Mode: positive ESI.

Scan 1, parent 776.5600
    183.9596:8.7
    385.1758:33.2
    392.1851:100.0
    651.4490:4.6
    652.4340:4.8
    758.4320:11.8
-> Composition C45H79NO7P+; not identified further. Class: Glycerophospholipids. This scan alone may not settle the call. (p = 0.96). RT 21.4 min.
Peak formulas, by exact mass: 385.1758: C19H30O6P+; 392.1851: C24H26NO4+; 652.4340: C36H63NO7P+ (loss of C9H16)

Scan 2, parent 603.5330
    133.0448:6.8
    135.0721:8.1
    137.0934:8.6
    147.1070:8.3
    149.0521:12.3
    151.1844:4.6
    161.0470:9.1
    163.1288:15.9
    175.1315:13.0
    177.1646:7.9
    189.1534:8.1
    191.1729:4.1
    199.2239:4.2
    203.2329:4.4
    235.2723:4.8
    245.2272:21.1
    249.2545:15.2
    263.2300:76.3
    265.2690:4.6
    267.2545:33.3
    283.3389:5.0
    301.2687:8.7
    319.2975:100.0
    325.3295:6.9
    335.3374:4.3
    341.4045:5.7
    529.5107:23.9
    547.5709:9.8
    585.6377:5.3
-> Best ion formula, uncertain: C39H71O4+. RT 21.2 min.

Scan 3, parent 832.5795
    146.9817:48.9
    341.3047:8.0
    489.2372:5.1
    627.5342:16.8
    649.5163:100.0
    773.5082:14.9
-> A weak lead: PC 38:4, C46H84NO8P, [M+Na]+. (p = 0.50). RT 20.8 min.
Peak formulas, by exact mass: 146.9817: C2H5NaO4P+; 341.3047: C21H41O3+; 489.2372: C25H39NaO6P+; 773.5082: C43H75NaO8P+ (loss of C3H9N)

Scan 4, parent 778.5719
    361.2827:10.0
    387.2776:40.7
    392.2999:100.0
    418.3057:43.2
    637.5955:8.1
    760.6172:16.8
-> Best ion formula, uncertain: C45H81NO7P+. RT 21.9 min.

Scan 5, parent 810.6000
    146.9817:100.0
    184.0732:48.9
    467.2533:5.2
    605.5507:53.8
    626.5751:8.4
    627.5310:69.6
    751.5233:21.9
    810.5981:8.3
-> Best ion formula, uncertain: C44H86NNaO8P+. This scan alone may not settle the call. (p = 0.80). RT 22.0 min.
Peak formulas, by exact mass: 146.9817: C2H5NaO4P+; 467.2533: C23H41NaO6P+; 605.5507: C39H73O4+; 751.5233: C41H77NaO8P+ (loss of C3H9N); 810.5981: C44H86NNaO8P+ (precursor)

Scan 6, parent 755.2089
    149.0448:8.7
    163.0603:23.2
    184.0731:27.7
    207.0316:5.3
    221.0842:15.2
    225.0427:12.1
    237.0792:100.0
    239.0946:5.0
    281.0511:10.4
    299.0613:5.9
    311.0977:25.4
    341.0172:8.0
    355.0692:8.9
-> Candidate ion formulas, none certain: C36H39N2O14S+ (score 0.18, explains 100%). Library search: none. RT 20.2 min.

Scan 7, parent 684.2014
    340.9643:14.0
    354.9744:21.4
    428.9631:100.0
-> Reads as siloxane background ion. This scan alone may not settle the call. (p = 0.93). RT 21.5 min.

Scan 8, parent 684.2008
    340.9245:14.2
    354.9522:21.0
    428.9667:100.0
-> Reads as siloxane background ion. This scan alone may not settle the call. (p = 0.93). RT 21.6 min.

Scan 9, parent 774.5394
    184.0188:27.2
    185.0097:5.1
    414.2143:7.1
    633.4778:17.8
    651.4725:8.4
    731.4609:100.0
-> Best ion formula, uncertain: C43H78NNaO7P+. This scan alone may not settle the call. Much of the strong signal is not assigned to this ion. RT 21.9 min.

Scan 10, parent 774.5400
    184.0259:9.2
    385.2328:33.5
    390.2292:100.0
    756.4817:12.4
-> Composition C45H77NO7P+; not identified further. This scan alone may not settle the call. RT 19.8 min.

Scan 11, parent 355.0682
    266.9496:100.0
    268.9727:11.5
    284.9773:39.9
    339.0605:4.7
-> Reads as inorganic or metal-containing ion. (p = 0.65). RT 20.3 min.

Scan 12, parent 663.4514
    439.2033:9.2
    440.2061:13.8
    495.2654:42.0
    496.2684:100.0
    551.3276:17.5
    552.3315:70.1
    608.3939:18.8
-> Likely Tris(2,4-di-tert-butylphenyl)phosphate, CC(C)(C)c1ccc(OP(=O)(Oc2ccc(C(C)(C)C)cc2C(C)(C)C)Oc2ccc(C(C)(C)C)cc2C(C)(C)C)c(C(C)(C)C)c1 (C42H63O4P, [M+H]+). RT 21.0 min.

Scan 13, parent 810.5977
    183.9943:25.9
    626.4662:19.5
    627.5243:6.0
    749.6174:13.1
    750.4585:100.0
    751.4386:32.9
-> Best ion formula, uncertain: C46H85NO8P+. Much of the strong signal is not assigned to this ion. RT 20.9 min.

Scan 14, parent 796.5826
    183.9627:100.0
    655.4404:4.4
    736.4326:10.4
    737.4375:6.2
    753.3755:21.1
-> Best ion formula, uncertain: C45H83NO8P+. This scan alone may not settle the call. RT 19.8 min.

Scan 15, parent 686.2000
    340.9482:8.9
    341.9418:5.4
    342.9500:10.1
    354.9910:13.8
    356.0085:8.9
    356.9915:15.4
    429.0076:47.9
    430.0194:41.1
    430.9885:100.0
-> Reads as siloxane background ion. This scan alone may not settle the call. (p = 0.93). RT 21.5 min.

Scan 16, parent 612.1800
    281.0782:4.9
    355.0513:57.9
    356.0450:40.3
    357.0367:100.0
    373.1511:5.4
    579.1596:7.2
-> Reads as siloxane background ion. This scan alone may not settle the call. (p = 0.93). RT 20.4 min.

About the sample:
Organism or sample type: Homo sapiens
Instrument: LTQ Velos ETD
Study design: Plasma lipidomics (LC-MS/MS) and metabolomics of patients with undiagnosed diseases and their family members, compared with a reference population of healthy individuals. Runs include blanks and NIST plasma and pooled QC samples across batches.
Sample: clinical group: undiagnosed disease network participant (proband or relative); material: blood plasma; method: LC-MS/MS lipidomics, positive mode
Study: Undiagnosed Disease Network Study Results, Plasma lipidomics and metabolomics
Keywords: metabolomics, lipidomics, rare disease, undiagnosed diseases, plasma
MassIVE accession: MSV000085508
